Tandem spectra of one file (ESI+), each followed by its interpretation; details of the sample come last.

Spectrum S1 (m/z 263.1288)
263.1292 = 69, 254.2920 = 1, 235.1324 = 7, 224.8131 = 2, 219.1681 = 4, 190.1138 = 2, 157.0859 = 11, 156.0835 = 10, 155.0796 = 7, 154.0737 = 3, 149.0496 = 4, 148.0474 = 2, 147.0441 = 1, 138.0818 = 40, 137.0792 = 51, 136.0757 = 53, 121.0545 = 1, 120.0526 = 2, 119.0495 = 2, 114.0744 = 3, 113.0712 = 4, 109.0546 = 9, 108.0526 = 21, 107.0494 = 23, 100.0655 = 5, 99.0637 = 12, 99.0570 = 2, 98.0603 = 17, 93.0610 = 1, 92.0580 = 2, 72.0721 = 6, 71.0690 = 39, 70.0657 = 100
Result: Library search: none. Formula: undetermined. Fragments with one fitting formula: 157.0859 C8H13O3+, 107.0494 C7H7O+, 98.0603 C5H8NO+, 70.0657 C4H8N+. Possible markers: 70.0657 (proline immonium). It comes off at 1.4 min.

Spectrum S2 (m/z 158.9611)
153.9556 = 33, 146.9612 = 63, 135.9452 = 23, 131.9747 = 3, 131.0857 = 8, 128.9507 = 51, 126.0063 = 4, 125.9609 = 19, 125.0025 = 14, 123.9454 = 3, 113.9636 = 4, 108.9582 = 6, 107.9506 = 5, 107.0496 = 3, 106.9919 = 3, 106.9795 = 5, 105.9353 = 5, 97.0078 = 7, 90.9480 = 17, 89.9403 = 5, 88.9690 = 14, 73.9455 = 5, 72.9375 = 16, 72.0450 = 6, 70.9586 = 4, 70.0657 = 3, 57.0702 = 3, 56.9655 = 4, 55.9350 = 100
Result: Reads as inorganic or metal-containing ion. Estimated probability 0.80. It comes off at 1.4 min.

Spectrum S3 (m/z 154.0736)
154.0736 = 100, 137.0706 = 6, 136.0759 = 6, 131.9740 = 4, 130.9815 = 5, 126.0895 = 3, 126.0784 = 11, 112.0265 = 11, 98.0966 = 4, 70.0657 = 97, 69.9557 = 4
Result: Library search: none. Formula: undetermined. Mass differences fit CO to 126.0784, C3H6 to 112.0265. Fragments with one fitting formula: 137.0706 C7H9N2O+. It comes off at 1.6 min.

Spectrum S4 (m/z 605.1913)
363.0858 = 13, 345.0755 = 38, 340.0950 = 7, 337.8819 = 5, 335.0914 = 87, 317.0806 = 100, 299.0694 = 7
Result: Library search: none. Formula candidates: C35H29N2O8+ (score 0.17, explains 87%). It comes off at 1.6 min.

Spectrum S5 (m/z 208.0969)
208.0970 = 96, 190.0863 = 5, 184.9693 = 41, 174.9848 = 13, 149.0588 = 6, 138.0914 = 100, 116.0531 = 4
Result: C11H14NO3+; most likely C11H13NO3 as [M+H]+. No structure assigned. This scan alone may not settle the call. Estimated probability 0.73. It comes off at 1.7 min.
Annotated peaks: m/z 138.0914 C8H12NO+ loss of C3H2O2; m/z 149.0588 C9H9O2+ loss of C2H5NO; m/z 190.0863 C11H12NO2+ loss of H2O; m/z 208.0970 C11H14NO3+ precursor

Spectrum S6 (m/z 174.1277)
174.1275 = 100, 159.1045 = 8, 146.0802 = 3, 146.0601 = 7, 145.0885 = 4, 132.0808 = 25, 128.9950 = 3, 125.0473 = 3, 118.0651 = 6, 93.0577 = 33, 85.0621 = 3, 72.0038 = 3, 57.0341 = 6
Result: [M+H]+ of C12H15N, probably 2,2,4-Trimethyl-1,2-dihydroquinoline, CC1=CC(C)(C)Nc2ccccc21. Estimated probability 0.71. It comes off at 1.4 min.
Annotated peaks: m/z 93.0577 C6H7N+•; m/z 118.0651 C8H8N+ loss of C4H8; m/z 132.0808 C9H10N+ loss of C3H6; m/z 145.0885 C10H11N+•; m/z 159.1045 C11H13N+•; m/z 174.1275 C12H16N+ precursor
Structure candidates for C12H15N [M+H]+, most likely first: 2,2,4-Trimethyl-1,2-dihydroquinoline, CC1=CC(C)(C)Nc2ccccc21, p=0.71; not listed, p=0.29

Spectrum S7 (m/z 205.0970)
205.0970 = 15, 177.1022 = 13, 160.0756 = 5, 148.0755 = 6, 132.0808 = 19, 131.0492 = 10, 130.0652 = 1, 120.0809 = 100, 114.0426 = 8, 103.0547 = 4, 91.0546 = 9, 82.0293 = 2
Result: Tentatively O=C1CNC(=O)C(Cc2ccccc2)N1 or a related isomer (C11H12N2O2, [M+H]+). Estimated probability 0.58. It comes off at 1.5 min.
Annotated peaks: m/z 91.0546 C7H7+; m/z 120.0809 C8H10N+ loss of C3H3NO2; m/z 131.0492 C9H7O+ loss of C2H6N2O; m/z 132.0808 C9H10N+ loss of C2H3NO2; m/z 148.0755 C9H10NO+ loss of C2H3NO; m/z 160.0756 C10H10NO+ loss of CH3NO; m/z 177.1022 C10H13N2O+ loss of CO; m/z 205.0970 C11H13N2O2+ precursor
Structure candidates for C11H12N2O2 [M+H]+, most likely first: O=C1CNC(=O)C(Cc2ccccc2)N1, p=0.58; not listed, p=0.42

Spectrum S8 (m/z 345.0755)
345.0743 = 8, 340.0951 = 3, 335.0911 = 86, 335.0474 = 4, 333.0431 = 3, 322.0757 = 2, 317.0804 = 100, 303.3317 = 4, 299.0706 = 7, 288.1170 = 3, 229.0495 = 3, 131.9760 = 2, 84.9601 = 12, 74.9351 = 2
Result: Ion formula probably C21H13O5+. Estimated probability 0.72. It comes off at 1.6 min.
Annotated peaks: m/z 299.0706 C20H11O3+ loss of CH2O2; m/z 317.0804 C20H13O4+ loss of CO; m/z 345.0743 C21H13O5+ precursor

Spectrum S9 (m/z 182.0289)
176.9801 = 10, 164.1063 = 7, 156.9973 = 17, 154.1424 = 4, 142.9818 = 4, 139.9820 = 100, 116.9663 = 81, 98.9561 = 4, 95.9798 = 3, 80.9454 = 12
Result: Reads as inorganic or metal-containing ion. Estimated probability 0.80. It comes off at 1.4 min.

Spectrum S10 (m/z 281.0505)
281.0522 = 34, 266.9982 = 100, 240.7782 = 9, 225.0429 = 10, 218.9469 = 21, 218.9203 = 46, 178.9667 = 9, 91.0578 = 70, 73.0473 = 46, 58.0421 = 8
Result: Reads as siloxane background ion. Estimated probability 0.95. It comes off at 1.7 min.

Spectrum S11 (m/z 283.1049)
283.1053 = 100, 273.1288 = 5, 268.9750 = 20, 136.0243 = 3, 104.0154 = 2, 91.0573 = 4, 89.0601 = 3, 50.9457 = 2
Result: The ion is C14H16N2NaO3+. This ion alone may not settle the call. It comes off at 1.5 min.

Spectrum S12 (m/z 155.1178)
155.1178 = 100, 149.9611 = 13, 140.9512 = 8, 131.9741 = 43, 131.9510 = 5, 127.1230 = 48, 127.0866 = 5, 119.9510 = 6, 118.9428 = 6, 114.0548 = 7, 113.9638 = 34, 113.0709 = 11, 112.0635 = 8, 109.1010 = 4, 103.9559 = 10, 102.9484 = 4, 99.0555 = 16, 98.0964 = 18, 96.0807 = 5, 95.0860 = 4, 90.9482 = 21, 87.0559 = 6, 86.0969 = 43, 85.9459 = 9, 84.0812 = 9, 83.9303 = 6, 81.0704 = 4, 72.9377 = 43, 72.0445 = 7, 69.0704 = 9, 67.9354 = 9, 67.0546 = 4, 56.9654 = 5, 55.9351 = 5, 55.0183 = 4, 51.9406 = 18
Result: The ion is C8H15N2O+. This scan alone may not settle the call. It comes off at 1.7 min.

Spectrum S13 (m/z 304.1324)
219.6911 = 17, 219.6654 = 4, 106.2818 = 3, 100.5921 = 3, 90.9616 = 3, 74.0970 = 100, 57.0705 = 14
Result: Ion formula probably C12H22N3O4S+. Estimated probability 0.62. It comes off at 1.5 min.
Annotated peaks: m/z 57.0705 C4H9+; m/z 74.0970 C4H12N+
Structure candidates for C12H18N2O4S [M+NH4]+, most likely first: 4-Hydroxytolbutamide, CCCCNC(=O)NS(=O)(=O)c1ccc(CO)cc1, p=0.26; not listed, p=0.74

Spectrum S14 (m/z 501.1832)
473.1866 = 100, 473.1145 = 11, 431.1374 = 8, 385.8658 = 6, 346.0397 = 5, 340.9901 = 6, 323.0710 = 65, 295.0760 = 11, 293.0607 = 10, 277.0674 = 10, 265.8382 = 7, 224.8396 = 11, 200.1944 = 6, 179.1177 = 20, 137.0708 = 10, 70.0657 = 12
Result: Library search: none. Formula: undetermined. Fragments with one fitting formula: 137.0708 C7H9N2O+, 70.0657 C4H8N+. It comes off at 1.6 min.

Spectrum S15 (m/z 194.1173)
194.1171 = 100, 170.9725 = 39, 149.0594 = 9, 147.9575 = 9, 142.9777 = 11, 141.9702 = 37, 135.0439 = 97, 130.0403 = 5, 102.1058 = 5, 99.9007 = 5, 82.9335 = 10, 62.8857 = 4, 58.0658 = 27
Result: C11H16NO2+; most likely C11H15NO2 as [M+H]+. No structure assigned. This scan alone may not settle the call. Estimated probability 0.90. It comes off at 1.4 min.
Annotated peaks: m/z 58.0658 C3H8N+; m/z 135.0439 C8H7O2+ loss of C3H9N; m/z 149.0594 C9H9O2+ loss of C2H7N; m/z 194.1171 C11H16NO2+ precursor
Structure candidates for C11H15NO2 [M+H]+, most likely first: 3,4-Methylenedioxy-N-methylamphetamine (MDMA), CNC(C)Cc1ccc2c(c1)OCO2, p=0.14; not listed, p=0.86

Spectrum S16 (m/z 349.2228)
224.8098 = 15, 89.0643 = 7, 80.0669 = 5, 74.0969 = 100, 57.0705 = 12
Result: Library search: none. Formula candidates: C18H29N4O3+ (score 0.08, explains 45%). Fragments with one fitting formula: 74.0969 C4H12N+. It comes off at 1.4 min.

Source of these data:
Sample origin: Bacillus subtilis
Mass spectrometer: Q Exactive HF
Preparation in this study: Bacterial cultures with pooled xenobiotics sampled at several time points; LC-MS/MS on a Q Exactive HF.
Method: Q Exactive HF
Time: time point 4
Data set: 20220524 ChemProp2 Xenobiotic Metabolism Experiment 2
